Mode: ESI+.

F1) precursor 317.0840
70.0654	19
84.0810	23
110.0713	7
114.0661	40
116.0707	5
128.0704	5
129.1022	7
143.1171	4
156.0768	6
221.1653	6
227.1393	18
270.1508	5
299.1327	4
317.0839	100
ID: Candidate ion formulas, none certain: C9H13N6O7+, score 0.26. Low-mass fragments fit 156.0768 C6H10N3O2+, 116.0707 C5H10NO2+, 114.0661 C4H8N3O+, 110.0713 C5H8N3+, 84.0810 C5H10N+, 70.0654 C4H8N+. Observed at 0.3 min.

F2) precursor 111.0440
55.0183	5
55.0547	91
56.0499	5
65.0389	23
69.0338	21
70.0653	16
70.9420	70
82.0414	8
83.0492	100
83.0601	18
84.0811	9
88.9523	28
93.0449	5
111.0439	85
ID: Losses from the precursor: CO to 83.0492, C2H2O to 69.0338, CH2O2 to 65.0389. Low-mass fragments fit 83.0492 C5H7O+, 69.0338 C4H5O+, 65.0389 C5H5+, 55.0547 C4H7+, 55.0183 C3H3O+. Observed at 0.4 min.

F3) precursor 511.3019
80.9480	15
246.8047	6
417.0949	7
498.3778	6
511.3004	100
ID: Ion formula probably C29H44NaO6+. Another ion of the same compound would help confirm this. Observed at 4.4 min.

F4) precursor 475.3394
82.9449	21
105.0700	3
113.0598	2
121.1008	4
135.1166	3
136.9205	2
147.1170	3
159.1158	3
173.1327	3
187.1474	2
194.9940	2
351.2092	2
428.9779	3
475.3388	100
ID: Low-mass fragments fit 173.1327 C13H17+, 147.1170 C11H15+, 135.1166 C10H15+, 121.1008 C9H13+, 113.0598 C6H9O2+, 105.0700 C8H9+. Observed at 5.1 min.

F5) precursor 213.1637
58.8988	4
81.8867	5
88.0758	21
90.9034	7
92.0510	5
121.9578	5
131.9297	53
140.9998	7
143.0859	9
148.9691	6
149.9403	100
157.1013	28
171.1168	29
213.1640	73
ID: Ion formula C16H21+; adduct and structure open. Another ion of the same compound would help confirm this. Much of the strong signal is not assigned to this ion. Observed at 6.4 min.

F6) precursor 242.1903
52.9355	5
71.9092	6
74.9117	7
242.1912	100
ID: Ion formula probably C17H24N+. Observed at 9.3 min.

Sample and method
Species: Rattus
MS platform: Q Exactive
Preparation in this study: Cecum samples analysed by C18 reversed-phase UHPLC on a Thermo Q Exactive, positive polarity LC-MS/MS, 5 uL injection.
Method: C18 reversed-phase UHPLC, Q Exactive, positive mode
Material: cecum
Study: SEED - Rat Cecum
